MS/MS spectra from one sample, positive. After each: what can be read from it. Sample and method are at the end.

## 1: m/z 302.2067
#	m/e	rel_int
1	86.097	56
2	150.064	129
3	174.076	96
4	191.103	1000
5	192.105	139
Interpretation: Ion formula probably C14H28N3O4+. This spectrum alone may not be enough to confirm it. Retention time: 150 s.

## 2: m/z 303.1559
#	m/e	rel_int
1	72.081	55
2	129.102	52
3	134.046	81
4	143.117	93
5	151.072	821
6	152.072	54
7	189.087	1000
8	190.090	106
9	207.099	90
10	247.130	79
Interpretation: Ion C14H19N6O2+, likely [M+H]+ of C14H18N6O2; structure open. Class: Nucleoside and nucleotide analogues. Retention time: 143 s.
Annotated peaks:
- m/z 247.130 C11H15N6O+
- m/z 189.087 C8H9N6+
- m/z 143.117 C7H15N2O+
- m/z 134.046 C5H4N5+
- m/z 129.102 C6H13N2O+
- m/z 72.081 C4H10N+

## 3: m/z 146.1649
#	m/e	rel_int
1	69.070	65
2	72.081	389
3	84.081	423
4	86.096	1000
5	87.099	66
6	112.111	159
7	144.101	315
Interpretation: [M+H]+ of C7H19N3, probably spermidine, NCCCCNCCCN. Class: Organonitrogen compounds. Retention time: 15 s.
Candidates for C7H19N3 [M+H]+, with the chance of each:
- 0.88 spermidine, NCCCCNCCCN
- 0.12 something else
Annotated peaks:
- m/z 86.096 C5H12N+
- m/z 72.081 C4H10N+ from *CCCCN
- m/z 69.070 C5H9+

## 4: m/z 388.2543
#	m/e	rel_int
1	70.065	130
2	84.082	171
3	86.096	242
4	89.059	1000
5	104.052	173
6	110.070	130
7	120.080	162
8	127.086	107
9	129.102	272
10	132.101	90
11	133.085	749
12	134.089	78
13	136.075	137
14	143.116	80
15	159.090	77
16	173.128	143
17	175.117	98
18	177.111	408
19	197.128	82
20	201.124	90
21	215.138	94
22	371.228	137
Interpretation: The ion is C16H38NO9+. Class: Organooxygen compounds. This scan alone may not settle the call. Retention time: 171 s.
Annotated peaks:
- m/z 371.228 C16H35O9+
- m/z 177.111 C8H17O4+
- m/z 133.085 C6H13O3+
- m/z 89.059 C4H9O2+

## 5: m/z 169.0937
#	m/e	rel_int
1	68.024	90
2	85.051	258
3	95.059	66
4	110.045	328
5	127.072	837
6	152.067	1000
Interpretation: Tentatively 2-(4,6-diamino-1,3,5-triazin-2-yl)guanidine, NC(N)=Nc1nc(N)nc(N)n1 (C4H8N8, [M+H]+). Retention time: 20 s.
Candidates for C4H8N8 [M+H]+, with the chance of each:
- 0.67 2-(4,6-diamino-1,3,5-triazin-2-yl)guanidine, NC(N)=Nc1nc(N)nc(N)n1
- 0.33 something else

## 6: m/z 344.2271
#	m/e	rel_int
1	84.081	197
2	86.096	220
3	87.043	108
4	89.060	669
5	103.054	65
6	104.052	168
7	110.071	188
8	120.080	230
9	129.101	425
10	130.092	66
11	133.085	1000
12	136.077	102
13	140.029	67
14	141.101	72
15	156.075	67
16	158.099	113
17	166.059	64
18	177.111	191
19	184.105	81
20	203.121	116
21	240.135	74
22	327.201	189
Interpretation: Ion formula probably C14H34NO8+. Retention time: 158 s.
Annotated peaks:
- m/z 327.201 C14H31O8+
- m/z 177.111 C8H17O4+
- m/z 133.085 C6H13O3+
- m/z 103.054 C8H7+
- m/z 89.060 C4H9O2+
- m/z 87.043 C4H7O2+

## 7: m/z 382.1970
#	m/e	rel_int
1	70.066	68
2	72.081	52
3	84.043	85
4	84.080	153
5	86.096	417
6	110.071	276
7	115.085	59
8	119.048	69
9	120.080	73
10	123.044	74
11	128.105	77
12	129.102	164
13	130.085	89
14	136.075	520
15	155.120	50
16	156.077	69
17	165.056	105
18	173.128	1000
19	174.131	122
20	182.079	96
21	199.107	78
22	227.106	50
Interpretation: [M+H]+ of C18H27N3O6; a weak lead is Leu-Tyr-Ser, CC(C)CC(N)C(=O)NC(Cc1ccc(O)cc1)C(=O)NC(CO)C(=O)O or something close to it. Retention time: 153 s.
Annotated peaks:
- m/z 227.106 C15H15O2+
- m/z 199.107 C9H15N2O3+
- m/z 173.128 C8H17N2O2+
- m/z 165.056 C12H7N+•
- m/z 156.077 C6H10N3O2+
- m/z 136.075 C8H10NO+
- m/z 130.085 C6H12NO2+
- m/z 129.102 C6H13N2O+
- m/z 123.044 C7H7O2+
- m/z 119.048 C8H7O+
- m/z 110.071 C5H8N3+
- m/z 86.096 C5H12N+
- m/z 84.080 C5H10N+
- m/z 84.043 C4H6NO+
- m/z 72.081 C4H10N+
- m/z 70.066 C4H8N+

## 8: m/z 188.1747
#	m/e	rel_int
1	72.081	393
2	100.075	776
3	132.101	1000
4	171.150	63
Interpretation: The ion is C9H22N3O+. Retention time: 14 s.
Annotated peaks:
- m/z 100.075 C5H10NO+
- m/z 72.081 C4H10N+

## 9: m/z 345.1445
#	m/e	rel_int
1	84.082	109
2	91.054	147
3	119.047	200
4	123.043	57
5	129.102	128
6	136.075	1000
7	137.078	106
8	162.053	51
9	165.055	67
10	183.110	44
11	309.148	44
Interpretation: [M+H]+ of C18H20N2O5; a weak lead is Tyr-Tyr, NC(Cc1ccc(O)cc1)C(=O)NC(Cc1ccc(O)cc1)C(=O)O or something close to it. Retention time: 65 s.
Candidates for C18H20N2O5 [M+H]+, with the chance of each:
- 0.66 Tyr-Tyr, NC(Cc1ccc(O)cc1)C(=O)NC(Cc1ccc(O)cc1)C(=O)O
- 0.34 something else
Annotated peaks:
- m/z 136.075 C8H10NO+
- m/z 129.102 C6H13N2O+
- m/z 123.043 C7H7O2+
- m/z 91.054 C7H7+

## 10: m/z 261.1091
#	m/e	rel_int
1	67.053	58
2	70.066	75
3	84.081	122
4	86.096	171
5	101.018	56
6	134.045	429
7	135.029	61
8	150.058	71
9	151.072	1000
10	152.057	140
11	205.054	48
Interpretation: Ion C11H13N6O2+, likely [M+H]+ of C11H12N6O2; structure open. Retention time: 63 s.
Candidates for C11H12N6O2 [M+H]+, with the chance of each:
- 0.19 Nc1nc(N)c2ncn(C3C=CC(C(=O)O)C3)c2n1 (in silico)
- 0.81 something else
Annotated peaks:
- m/z 152.057 C5H6N5O+
- m/z 135.029 C5H3N4O+
- m/z 134.045 C5H4N5+
- m/z 84.081 C5H10N+
- m/z 70.066 C4H8N+
- m/z 67.053 C5H7+

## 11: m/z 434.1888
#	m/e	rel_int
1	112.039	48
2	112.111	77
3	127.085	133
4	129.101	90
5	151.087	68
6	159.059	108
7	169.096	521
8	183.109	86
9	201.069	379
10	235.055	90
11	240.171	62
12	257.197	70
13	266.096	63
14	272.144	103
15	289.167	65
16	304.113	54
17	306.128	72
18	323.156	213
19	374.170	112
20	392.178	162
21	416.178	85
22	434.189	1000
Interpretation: Ion C17H32N5O4S2+, likely [M+H]+ of C17H31N5O4S2; structure open. Retention time: 27 s.
Annotated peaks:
- m/z 434.189 C17H32N5O4S2+ precursor
- m/z 416.178 C17H30N5O3S2+
- m/z 392.178 C15H30N5O3S2+
- m/z 323.156 C12H27N4O2S2+
- m/z 306.128 C12H24N3O2S2+
- m/z 304.113 C12H22N3O2S2+
- m/z 235.055 C8H15N2O2S2+
- m/z 183.109 C4H15N4O4+
- m/z 169.096 C8H13N2O2+
- m/z 159.059 C6H11N2OS+
- m/z 151.087 C8H11N2O+
- m/z 129.101 C6H13N2O+
- m/z 127.085 C6H11N2O+
- m/z 112.111 C7H14N+
- m/z 112.039 C5H6NO2+

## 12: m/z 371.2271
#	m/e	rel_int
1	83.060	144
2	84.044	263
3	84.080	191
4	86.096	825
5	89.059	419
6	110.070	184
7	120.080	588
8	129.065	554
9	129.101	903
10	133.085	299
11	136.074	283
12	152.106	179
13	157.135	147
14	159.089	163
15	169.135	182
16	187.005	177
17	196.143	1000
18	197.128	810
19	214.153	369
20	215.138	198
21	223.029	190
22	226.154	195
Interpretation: Small ions: 129.065 C5H9N2O2+, 110.070 C5H8N3+, 89.059 C4H9O2+, 86.096 C5H12N+, 84.080 C5H10N+, 84.044 C4H6NO+, 83.060 C4H7N2+. Commonly read as 110.070 (histidine immonium), 89.059 (polyethylene glycol unit), 86.096 (leucine or isoleucine immonium), though other structures fit. Retention time: 171 s.

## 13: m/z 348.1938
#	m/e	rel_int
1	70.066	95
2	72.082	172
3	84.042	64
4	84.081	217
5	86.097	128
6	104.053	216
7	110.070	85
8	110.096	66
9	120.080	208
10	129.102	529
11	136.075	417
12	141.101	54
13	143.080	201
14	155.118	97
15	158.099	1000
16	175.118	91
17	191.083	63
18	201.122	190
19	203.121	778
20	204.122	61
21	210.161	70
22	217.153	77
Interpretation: [M+H]+ of C15H29N3O4S; a weak lead is Met-Val-Val, CSCCC(N)C(=O)NC(C(=O)NC(C(=O)O)C(C)C)C(C)C or something close to it. Retention time: 156 s.
Candidates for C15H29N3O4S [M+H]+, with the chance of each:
- 0.55 Met-Val-Val, CSCCC(N)C(=O)NC(C(=O)NC(C(=O)O)C(C)C)C(C)C
- 0.45 something else
Annotated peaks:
- m/z 217.153 C10H21N2O3+
- m/z 203.121 C9H19N2OS+
- m/z 201.122 C9H17N2O3+
- m/z 158.099 C8H16NS+
- m/z 143.080 C6H11N2O2+
- m/z 141.101 C7H13N2O+
- m/z 136.075 C8H10NO+
- m/z 129.102 C6H13N2O+
- m/z 110.096 C7H12N+
- m/z 104.053 C4H10NS+
- m/z 86.097 C5H12N+
- m/z 84.081 C5H10N+

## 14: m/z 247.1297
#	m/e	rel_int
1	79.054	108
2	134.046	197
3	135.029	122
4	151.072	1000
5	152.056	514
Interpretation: Tentatively Nc1nc(N)c2ncn(C3C=CC(CO)C3)c2n1 (C11H14N6O, [M+H]+). Retention time: 55 s.
Candidates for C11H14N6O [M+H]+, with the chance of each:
- 0.61 Nc1nc(N)c2ncn(C3C=CC(CO)C3)c2n1
- 0.05 C=C1C(CO)C1Cn1cnc2c(N)nc(N)nc21
- 0.03 cyclopent-2-en-1-yl-(2,6-diaminopurin-9-yl)methanol, Nc1nc(N)c2ncn(C(O)C3C=CCC3)c2n1
- 0.31 something else
Annotated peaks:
- m/z 152.056 C5H6N5O+
- m/z 135.029 C5H3N4O+
- m/z 134.046 C5H4N5+
- m/z 79.054 C6H7+

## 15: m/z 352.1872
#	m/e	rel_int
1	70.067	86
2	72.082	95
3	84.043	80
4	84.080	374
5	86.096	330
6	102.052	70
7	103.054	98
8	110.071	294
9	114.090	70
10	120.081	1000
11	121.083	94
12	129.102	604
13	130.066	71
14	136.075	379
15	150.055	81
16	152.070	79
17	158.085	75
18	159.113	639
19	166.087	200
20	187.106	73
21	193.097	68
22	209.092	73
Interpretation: [M+H]+ of C17H25N3O5; a weak lead is Val-Ser-Phe, CC(C)C(N)C(=O)NC(CO)C(=O)NC(Cc1ccccc1)C(=O)O or something close to it. Retention time: 168 s.
Annotated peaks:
- m/z 209.092 C10H13N2O3+
- m/z 193.097 C10H13N2O2+
- m/z 159.113 C7H15N2O2+
- m/z 152.070 C8H10NO2+
- m/z 150.055 C8H8NO2+
- m/z 136.075 C8H10NO+
- m/z 130.066 C9H8N+
- m/z 129.102 C6H13N2O+
- m/z 110.071 C5H8N3+
- m/z 103.054 C8H7+
- m/z 86.096 C5H12N+
- m/z 84.080 C5H10N+

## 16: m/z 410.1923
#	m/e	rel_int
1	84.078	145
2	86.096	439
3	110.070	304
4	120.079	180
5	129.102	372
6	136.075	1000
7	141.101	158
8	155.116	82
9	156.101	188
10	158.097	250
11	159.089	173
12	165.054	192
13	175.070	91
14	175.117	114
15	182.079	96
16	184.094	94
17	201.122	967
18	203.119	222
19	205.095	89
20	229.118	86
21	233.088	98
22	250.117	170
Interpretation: Ion C19H28N3O7+, likely [M+H]+ of C19H27N3O7; structure open. Retention time: 157 s.
Candidates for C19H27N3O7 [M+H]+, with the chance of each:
- 0.30 Asp-Leu-Tyr, CC(C)CC(NC(=O)C(N)CC(=O)O)C(=O)NC(Cc1ccc(O)cc1)C(=O)O
- 0.07 Asp-Ile-Tyr, CCC(C)C(NC(=O)C(N)CC(=O)O)C(=O)NC(Cc1ccc(O)cc1)C(=O)O
- 0.63 something else
Annotated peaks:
- m/z 250.117 C12H16N3O3+
- m/z 229.118 C10H17N2O4+
- m/z 201.122 C9H17N2O3+
- m/z 175.070 C6H11N2O4+
- m/z 165.054 C9H9O3+
- m/z 156.101 C8H14NO2+
- m/z 141.101 C7H13N2O+
- m/z 136.075 C8H10NO+
- m/z 129.102 C6H13N2O+
- m/z 110.070 C5H8N3+
- m/z 86.096 C5H12N+

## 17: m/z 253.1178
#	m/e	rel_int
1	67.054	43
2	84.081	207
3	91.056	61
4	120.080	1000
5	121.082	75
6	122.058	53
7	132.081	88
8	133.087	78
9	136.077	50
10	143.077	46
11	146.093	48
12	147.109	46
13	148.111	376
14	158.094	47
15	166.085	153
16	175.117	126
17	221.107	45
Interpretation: [M+H]+ of C12H16N2O4; a weak lead is Ser-phe, NC(CO)C(=O)NC(Cc1ccccc1)C(=O)O or something close to it. Class: Carboxylic acids and derivatives. Retention time: 49 s.
Candidates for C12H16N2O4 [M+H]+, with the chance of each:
- 0.38 Ser-phe, NC(CO)C(=O)NC(Cc1ccccc1)C(=O)O
- 0.03 H-Phe-Ser-OH, NC(Cc1ccccc1)C(=O)NC(CO)C(=O)O
- 0.59 something else
Annotated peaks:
- m/z 166.085 C9H12NO2+
- m/z 148.111 C10H14N+
- m/z 132.081 C9H10N+
- m/z 84.081 C5H10N+
- m/z 67.054 C5H7+

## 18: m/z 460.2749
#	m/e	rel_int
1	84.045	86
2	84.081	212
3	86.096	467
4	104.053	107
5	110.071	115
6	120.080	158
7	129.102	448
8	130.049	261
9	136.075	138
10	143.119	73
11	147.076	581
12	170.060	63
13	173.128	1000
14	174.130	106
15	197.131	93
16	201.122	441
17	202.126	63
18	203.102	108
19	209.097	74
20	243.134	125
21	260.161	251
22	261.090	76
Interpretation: Ion C20H38N5O7+, likely [M+H]+ of C20H37N5O7; structure open. Retention time: 165 s.
Annotated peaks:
- m/z 243.134 C11H19N2O4+
- m/z 203.102 C8H15N2O4+
- m/z 201.122 C9H17N2O3+
- m/z 173.128 C8H17N2O2+
- m/z 170.060 C11H8NO+
- m/z 147.076 C5H11N2O3+
- m/z 136.075 C8H10NO+
- m/z 130.049 C5H8NO3+
- m/z 129.102 C6H13N2O+
- m/z 110.071 C5H8N3+
- m/z 86.096 C5H12N+
- m/z 84.081 C5H10N+

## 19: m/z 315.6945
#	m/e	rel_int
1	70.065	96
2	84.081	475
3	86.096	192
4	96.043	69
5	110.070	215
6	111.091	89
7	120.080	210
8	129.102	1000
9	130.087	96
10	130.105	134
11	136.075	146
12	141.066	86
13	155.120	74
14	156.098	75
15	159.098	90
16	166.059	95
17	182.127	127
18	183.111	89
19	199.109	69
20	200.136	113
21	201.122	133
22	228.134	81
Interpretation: Small ions: 111.091 C6H11N2+, 110.070 C5H8N3+, 86.096 C5H12N+, 84.081 C5H10N+, 70.065 C4H8N+. Commonly read as 110.070 (histidine immonium), 86.096 (leucine or isoleucine immonium), 84.081 (lysine or pipecolate immonium), though other structures fit. Retention time: 163 s.

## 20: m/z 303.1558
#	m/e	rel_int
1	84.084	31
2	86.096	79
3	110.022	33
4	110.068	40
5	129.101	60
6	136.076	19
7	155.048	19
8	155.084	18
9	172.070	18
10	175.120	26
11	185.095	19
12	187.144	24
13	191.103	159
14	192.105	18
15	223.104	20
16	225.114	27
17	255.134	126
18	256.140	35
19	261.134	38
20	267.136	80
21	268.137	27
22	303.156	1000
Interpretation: Ion C14H19N6O2+, likely [M+H]+ of C14H18N6O2; structure open. This scan alone may not settle the call. Retention time: 41 s.
Candidates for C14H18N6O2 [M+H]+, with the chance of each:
- 0.25 Nc1nc(NC2CC2)c2ncn(C=C3CC3(CO)CO)c2n1
- 0.04 C=CCNc1nc(N)nc2c1ncn2C=C1CC1(CO)CO
- 0.71 something else
Annotated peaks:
- m/z 303.156 C14H19N6O2+ precursor
- m/z 261.134 C13H17N4O2+
- m/z 255.134 C13H15N6+
- m/z 191.103 C8H11N6+
- m/z 129.101 C6H13N2O+
- m/z 86.096 C5H12N+

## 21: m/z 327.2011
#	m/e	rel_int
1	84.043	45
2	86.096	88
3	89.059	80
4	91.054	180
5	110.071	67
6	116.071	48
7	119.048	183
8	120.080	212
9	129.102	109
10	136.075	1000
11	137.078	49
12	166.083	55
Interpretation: Small ions: 136.075 C8H10NO+, 129.102 C6H13N2O+, 110.071 C5H8N3+, 91.054 C7H7+, 89.059 C4H9O2+, 86.096 C5H12N+. Commonly read as 136.075 (tyrosine immonium), 91.054 (benzyl or tropylium), though other structures fit. Retention time: 160 s.

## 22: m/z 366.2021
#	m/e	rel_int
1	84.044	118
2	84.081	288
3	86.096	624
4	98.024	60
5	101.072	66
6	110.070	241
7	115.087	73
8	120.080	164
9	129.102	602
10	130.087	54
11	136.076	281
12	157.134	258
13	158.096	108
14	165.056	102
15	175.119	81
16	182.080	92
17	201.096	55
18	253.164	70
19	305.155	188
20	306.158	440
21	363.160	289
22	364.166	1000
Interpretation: Ion C18H28N3O5+, likely [M+H]+ of C18H27N3O5; structure open. This scan alone may not settle the call. Retention time: 159 s.
Annotated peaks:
- m/z 182.080 C9H12NO3+
- m/z 165.056 C12H7N+•
- m/z 158.096 C11H12N+
- m/z 157.134 C8H17N2O+
- m/z 136.076 C8H10NO+
- m/z 129.102 C6H13N2O+
- m/z 115.087 C5H11N2O+
- m/z 110.070 C5H8N3+
- m/z 98.024 C4H4NO2+
- m/z 86.096 C5H12N+
- m/z 84.081 C5H10N+
- m/z 84.044 C4H6NO+

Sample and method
Organism or sample type: Homo sapiens
MS platform: maXis
Preparation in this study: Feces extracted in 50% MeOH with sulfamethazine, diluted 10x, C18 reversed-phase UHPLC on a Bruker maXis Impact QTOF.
Material: feces
Extract: 50% methanol
Clinical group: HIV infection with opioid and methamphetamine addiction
Treatment: with buffer
Method: C18 RP-UHPLC, Bruker maXis Impact
Study: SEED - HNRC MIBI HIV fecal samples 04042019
